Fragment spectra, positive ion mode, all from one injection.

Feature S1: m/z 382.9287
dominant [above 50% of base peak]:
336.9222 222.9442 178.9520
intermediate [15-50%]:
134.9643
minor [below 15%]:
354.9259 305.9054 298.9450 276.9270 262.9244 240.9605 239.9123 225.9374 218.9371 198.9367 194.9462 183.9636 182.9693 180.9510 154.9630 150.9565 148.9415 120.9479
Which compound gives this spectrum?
Reads as inorganic or metal-containing ion. Confidence 0.80. Retention 73 s.

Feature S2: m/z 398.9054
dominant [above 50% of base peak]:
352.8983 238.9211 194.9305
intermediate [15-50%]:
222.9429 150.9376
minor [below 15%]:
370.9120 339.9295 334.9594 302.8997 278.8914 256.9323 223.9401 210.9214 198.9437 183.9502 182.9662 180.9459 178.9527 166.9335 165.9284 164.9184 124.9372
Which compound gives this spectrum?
Reads as inorganic or metal-containing ion. Confidence 0.80. Retention 73 s.

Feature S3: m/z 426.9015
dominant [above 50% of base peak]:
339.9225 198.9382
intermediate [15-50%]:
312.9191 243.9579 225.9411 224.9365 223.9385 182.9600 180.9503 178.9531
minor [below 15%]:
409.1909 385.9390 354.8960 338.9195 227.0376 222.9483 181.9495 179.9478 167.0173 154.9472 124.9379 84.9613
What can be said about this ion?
Reads as inorganic or metal-containing ion. Confidence 0.65. Retention 73 s.

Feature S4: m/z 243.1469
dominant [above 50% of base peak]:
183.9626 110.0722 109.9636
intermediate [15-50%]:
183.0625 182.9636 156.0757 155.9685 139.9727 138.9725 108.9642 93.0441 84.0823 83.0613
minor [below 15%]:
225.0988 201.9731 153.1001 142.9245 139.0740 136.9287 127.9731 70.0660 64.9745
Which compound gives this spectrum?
Fragments with one fitting formula: 93.0441 C5H5N2+, 83.0613 C4H7N2+, 70.0660 C4H8N+. Retention 74 s.

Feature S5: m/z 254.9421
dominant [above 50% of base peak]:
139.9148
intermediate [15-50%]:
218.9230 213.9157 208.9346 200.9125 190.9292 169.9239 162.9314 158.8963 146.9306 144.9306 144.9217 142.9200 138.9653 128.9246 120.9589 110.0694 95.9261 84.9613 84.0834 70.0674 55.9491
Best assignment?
Reads as inorganic or metal-containing ion. Confidence 0.65. Retention 74 s.

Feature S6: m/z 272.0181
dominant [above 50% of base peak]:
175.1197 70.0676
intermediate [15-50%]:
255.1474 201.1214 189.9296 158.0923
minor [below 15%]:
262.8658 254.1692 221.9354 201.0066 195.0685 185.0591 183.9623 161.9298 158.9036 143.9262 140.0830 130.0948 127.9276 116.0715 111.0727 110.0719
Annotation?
Fragments with one fitting formula: 116.0715 C5H10NO2+. Retention 74 s.

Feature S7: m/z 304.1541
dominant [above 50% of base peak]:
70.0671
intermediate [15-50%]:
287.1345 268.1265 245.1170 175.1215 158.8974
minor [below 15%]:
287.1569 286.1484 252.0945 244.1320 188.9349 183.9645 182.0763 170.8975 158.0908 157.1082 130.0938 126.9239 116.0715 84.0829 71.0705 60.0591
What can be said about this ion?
Tentative composition C17H22NO4+. Some main peaks are unassigned, so the spectrum may be mixed. Retention 74 s.

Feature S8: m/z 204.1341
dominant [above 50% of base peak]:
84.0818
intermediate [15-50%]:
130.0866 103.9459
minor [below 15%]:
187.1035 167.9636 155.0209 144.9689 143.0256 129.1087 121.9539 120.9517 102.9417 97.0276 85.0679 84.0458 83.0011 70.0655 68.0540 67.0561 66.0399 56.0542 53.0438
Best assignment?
C8H18N3O3+; most likely C8H17N3O3 as [M+H]+. No structure assigned. Class: Carboxylic acids and derivatives. Confidence 0.77. Retention 75 s.
Chance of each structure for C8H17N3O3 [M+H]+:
- GK dipeptide, NCCCCC(NC(=O)CN)C(=O)O: 0.18
- lysylglycine, NCCCCC(N)C(=O)NCC(=O)O: 0.06
- none of these: 0.76
Annotated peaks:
- 130.0866 = C6H12NO2+ (C2H6N2O lost)
- 84.0818 = C5H10N+
- 70.0655 = C4H8N+

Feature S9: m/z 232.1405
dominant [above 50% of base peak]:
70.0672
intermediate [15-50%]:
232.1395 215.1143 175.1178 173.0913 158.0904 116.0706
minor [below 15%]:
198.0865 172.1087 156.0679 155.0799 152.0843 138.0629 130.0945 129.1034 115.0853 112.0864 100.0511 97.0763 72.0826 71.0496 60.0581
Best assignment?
Neutral losses: NH3 to 215.1143. Fragments with one fitting formula: 112.0864 C5H10N3+. Retention 75 s.

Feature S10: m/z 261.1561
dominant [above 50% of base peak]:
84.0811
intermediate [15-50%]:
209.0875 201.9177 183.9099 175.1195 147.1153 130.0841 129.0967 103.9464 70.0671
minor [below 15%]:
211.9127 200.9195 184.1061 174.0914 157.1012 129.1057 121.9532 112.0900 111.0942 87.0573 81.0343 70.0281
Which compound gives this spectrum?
Tentative composition C10H21N4O4+. Some main peaks are unassigned, so the spectrum may be mixed. Retention 75 s.

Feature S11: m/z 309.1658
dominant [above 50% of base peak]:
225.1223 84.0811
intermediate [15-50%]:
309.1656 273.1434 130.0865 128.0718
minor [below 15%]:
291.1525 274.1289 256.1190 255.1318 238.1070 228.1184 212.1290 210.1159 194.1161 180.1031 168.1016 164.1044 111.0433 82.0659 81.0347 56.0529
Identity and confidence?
Likely fructosyl-lysine, NC(CCCCNCC(=O)C(O)C(O)C(O)CO)C(=O)O (C12H24N2O7, [M+H]+). Class: Carboxylic acids and derivatives. Confidence 0.80. Retention 75 s.
Chance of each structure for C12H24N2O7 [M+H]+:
- fructosyl-lysine, NC(CCCCNCC(=O)C(O)C(O)C(O)CO)C(=O)O: 0.80
- none of these: 0.20
Annotated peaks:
- 309.1656 = C12H25N2O7+ precursor
- 274.1289 = C12H20NO6+ (H2O + NH3 lost)
- 256.1190 = C12H18NO5+ (2 H2O + NH3 lost)
- 238.1070 = C12H16NO4+ (H9NO3 lost)
- 212.1290 = C11H18NO3+ (CH7NO4 lost)
- 180.1031 = C10H14NO2+
- 168.1016 = C9H14NO2+
- 130.0865 = C6H12NO2+ from *CCCCC(N)C(=O)O
- 128.0718 = C6H10NO2+
- 111.0433 = C6H7O2+
- 84.0811 = C5H10N+
- 82.0659 = C5H8N+

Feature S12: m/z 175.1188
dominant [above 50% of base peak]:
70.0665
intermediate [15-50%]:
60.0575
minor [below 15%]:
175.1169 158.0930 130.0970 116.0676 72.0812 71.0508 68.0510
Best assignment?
Ion formula C6H15N4O2+; adduct and structure open. Possibly formed in the source. Retention 76 s.

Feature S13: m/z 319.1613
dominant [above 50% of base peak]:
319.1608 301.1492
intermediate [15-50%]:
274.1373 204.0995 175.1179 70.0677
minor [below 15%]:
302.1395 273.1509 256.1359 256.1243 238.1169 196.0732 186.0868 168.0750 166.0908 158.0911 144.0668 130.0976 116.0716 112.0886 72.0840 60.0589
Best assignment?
Ion formula C12H23N4O6+; adduct and structure open. This ion alone may not settle the call. Retention 76 s.

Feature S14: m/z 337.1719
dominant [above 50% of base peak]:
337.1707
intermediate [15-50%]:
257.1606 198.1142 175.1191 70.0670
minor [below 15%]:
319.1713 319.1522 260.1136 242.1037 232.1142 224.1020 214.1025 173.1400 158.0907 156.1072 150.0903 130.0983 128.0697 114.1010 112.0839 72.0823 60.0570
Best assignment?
Tentative composition C12H25N4O7+. This ion alone may not settle the call. Retention 76 s.

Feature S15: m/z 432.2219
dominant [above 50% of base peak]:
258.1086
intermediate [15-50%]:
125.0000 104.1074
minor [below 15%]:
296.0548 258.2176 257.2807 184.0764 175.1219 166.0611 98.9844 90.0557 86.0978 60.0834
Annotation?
Fragments with one fitting formula: 104.1074 C5H14NO+, 90.0557 C3H8NO2+. Possible markers: 104.1074 (choline). Retention 76 s.

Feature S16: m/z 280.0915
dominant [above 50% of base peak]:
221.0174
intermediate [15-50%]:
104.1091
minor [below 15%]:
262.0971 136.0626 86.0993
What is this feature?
Ion formula C8H20NNaO6P+; adduct and structure open. This ion alone may not settle the call. Retention 77 s.

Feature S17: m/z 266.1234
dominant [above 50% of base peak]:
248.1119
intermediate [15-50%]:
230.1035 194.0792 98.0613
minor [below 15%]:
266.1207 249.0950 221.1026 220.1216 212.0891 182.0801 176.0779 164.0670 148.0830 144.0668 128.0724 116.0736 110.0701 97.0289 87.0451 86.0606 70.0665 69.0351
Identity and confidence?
Tentative composition C10H20NO7+. The call may need more than this one scan. Confidence 0.61. Retention 79 s.
Chance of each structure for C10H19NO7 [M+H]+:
- O=C(O)CCCNCC1(O)OCC(O)C(O)C1O: 0.18
- 1-[(3-carboxypropyl)amino]-1-deoxy-fructofuranose, O=C(O)CCCNCC1(O)OC(CO)C(O)C1O: 0.07
- none of these: 0.75
Annotated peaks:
- 266.1207 = C10H20NO7+ precursor
- 248.1119 = C10H18NO6+ (H2O lost)
- 230.1035 = C10H16NO5+ (2 H2O lost)
- 221.1026 = C9H17O6+ (CH3NO lost)
- 97.0289 = C5H5O2+
- 87.0451 = C4H7O2+
- 86.0606 = C4H8NO+

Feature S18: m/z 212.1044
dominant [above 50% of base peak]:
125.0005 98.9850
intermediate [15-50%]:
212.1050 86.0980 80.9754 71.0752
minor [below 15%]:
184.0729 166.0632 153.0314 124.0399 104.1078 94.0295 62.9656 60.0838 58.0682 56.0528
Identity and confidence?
C7H19NO4P+; most likely C7H19NO4P as [M]+. No structure assigned. Class: Organic phosphoric acids and derivatives. Confidence 0.75. Retention 80 s.
Chance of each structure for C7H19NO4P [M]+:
- 2-[ethoxy(hydroxy)phosphoryl]oxyethyl-trimethylazanium, CCOP(=O)(O)OCC[N+](C)(C)C: 0.34
- none of these: 0.66
Annotated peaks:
- 212.1050 = C7H19NO4P+ precursor
- 184.0729 = C5H15NO4P+ (C2H4 lost)
- 166.0632 = C5H13NO3P+ (C2H6O lost)
- 153.0314 = C4H10O4P+ (C3H9N lost)
- 125.0005 = C2H6O4P+ (C5H13N lost)
- 98.9850 = H4O4P+
- 94.0295 = C5H4NO+

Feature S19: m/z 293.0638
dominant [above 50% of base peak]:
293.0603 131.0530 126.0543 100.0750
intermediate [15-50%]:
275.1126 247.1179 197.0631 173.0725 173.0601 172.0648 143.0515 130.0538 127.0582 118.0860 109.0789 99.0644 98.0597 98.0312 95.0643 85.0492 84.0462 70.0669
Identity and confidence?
Fragments with one fitting formula: 118.0860 C5H12NO2+. Retention 80 s.

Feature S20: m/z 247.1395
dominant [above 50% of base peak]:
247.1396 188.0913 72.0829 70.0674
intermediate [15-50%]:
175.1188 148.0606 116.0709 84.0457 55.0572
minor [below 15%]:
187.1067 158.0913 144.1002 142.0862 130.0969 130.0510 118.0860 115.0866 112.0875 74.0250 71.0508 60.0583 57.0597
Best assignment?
C9H19N4O4+; most likely C9H18N4O4 as [M+H]+. No structure assigned. Retention 81 s.

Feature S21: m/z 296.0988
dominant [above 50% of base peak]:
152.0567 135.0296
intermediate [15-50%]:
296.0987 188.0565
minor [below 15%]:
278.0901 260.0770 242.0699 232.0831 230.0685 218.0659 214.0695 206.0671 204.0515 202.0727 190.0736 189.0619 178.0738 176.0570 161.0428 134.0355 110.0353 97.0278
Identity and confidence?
C11H14N5O5+; most likely C11H13N5O5 as [M+H]+. No structure assigned. Confidence 0.88. Retention 81 s.
Annotated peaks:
- 296.0987 = C11H14N5O5+ precursor
- 278.0901 = C11H12N5O4+ (H2O lost)
- 260.0770 = C11H10N5O3+ (2 H2O lost)
- 232.0831 = C10H10N5O2+ (CH2O2 + H2O lost)
- 230.0685 = C10H8N5O2+ (CH6O3 lost)
- 218.0659 = C6H10N4O5+•
- 202.0727 = C9H8N5O+ (C2H6O4 lost)
- 152.0567 = C5H6N5O+
- 110.0353 = C4H4N3O+
- 97.0278 = C5H5O2+

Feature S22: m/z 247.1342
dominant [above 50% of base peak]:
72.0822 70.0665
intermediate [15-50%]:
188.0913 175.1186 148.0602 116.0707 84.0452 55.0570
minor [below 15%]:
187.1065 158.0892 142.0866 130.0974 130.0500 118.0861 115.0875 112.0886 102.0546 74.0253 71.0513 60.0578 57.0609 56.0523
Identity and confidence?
Fragments with one fitting formula: 130.0974 C5H12N3O+, 84.0452 C4H6NO+. Possible markers: 84.0452 (glutamate or glutamine fragment). Retention 82 s.

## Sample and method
Source given for the study: vinegar
Instrument: Agilent 5977B,  TripleTOF5600
This injection: material: commercial vinegar
Dataset: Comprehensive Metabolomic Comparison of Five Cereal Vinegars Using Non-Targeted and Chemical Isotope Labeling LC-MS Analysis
Tags: GC-MS, LC-MS
